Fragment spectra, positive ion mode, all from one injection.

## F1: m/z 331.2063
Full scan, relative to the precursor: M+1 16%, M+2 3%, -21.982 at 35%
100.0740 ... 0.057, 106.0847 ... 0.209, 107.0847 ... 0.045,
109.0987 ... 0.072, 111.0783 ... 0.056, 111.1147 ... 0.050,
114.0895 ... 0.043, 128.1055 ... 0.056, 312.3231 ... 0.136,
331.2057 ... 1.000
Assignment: Fragments with one fitting formula: 107.0847 C8H11+, 106.0847 C4H12NO2+. Observed at 1.1 min. Collision energy 24.

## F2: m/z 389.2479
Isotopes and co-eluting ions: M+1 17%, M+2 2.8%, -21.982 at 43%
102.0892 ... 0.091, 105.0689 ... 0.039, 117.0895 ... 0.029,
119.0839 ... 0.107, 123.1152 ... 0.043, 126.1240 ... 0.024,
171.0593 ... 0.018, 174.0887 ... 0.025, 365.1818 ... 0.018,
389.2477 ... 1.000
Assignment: Fragments with one fitting formula: 123.1152 C9H15+, 119.0839 C9H11+, 105.0689 C8H9+. Observed at 1.1 min. Collision energy 29.

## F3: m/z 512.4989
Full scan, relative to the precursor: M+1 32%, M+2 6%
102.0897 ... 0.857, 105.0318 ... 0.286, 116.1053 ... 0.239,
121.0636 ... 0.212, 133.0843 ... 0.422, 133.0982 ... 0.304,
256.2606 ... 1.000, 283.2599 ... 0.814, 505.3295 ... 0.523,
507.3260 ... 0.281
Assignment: Tentative composition C32H66NO3+. This scan alone may not settle the call. Estimated probability 0.90. Observed at 1.1 min. Collision energy 39.

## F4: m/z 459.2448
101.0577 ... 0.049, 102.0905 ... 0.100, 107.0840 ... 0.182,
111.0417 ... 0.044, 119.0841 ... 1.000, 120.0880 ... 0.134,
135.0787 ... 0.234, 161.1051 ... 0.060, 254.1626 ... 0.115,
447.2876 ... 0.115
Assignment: Fragments with one fitting formula: 161.1051 C10H13N2+, 119.0841 C9H11+, 107.0840 C8H11+. Observed at 1.1 min. Collision energy 34.

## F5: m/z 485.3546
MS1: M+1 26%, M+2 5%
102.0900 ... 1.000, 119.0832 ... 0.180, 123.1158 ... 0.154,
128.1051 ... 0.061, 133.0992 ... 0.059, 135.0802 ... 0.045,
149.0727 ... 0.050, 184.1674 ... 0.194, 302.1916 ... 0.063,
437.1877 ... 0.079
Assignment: Assigned ions: 184.1674 C11H22NO+, 135.0802 C9H11O+, 133.0992 C10H13+, 128.1051 C7H14NO+, 123.1158 C9H15+, 102.0900 C5H12NO+. Tentatively CC1(C)CC(OC(=O)CCC(=O)OC2CC(C)(C)N(CCO)C(C)(C)C2)CC(C)(C)N1CCO or a related isomer (C26H48N2O6, [M+H]+). Estimated probability 0.52. Observed at 1.1 min. Collision energy 36.
Chance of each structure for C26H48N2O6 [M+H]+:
CC1(C)CC(OC(=O)CCC(=O)OC2CC(C)(C)N(CCO)C(C)(C)C2)CC(C)(C)N1CCO (39%)
CCON1C(C)(C)CC(OC(=O)CCC(=O)OC2CC(C)(C)N(OCC)C(C)(C)C2)CC1(C)C (4%)
something else (57%)

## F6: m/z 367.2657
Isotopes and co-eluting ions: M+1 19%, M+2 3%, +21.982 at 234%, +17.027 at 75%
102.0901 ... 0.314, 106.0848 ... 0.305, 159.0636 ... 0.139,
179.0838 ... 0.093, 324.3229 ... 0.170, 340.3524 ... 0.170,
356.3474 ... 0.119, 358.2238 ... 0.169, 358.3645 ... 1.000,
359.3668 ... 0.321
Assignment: Fragments with one fitting formula: 106.0848 C4H12NO2+. Observed at 1.1 min. Collision energy 27.

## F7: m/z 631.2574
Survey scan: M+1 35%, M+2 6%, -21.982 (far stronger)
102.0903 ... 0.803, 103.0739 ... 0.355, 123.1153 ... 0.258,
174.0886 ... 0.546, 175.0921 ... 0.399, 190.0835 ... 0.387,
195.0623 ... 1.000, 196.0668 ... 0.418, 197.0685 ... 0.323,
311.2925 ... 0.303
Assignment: [M+Na]+ of C33H40N2O9, probably Reserpine, COC(=O)C1C2CC3c4[nH]c5cc(OC)ccc5c4CCN3CC2CC(OC(=O)c2cc(OC)c(OC)c(OC)c2)C1OC. Likely class: Corynanthean-type alkaloids. Another ion of the same compound would help confirm this. Estimated probability 0.76. Observed at 1.1 min. Collision energy 48.

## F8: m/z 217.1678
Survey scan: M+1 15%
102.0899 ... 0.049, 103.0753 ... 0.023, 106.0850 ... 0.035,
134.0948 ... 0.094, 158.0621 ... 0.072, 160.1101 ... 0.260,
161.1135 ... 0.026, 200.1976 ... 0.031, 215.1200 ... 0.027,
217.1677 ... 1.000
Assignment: Tentative composition C14H21N2+. Estimated probability 0.58. Observed at 1.2 min. Collision energy 15.

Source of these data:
Species: Homo sapiens
Instrument: Agilent 6550 QTOF
This injection: method: HILIC positive mode; material: follicular fluid; clinical group: unexplained infertility; sample source: Follicular fluid; fertility status: UI
Dataset: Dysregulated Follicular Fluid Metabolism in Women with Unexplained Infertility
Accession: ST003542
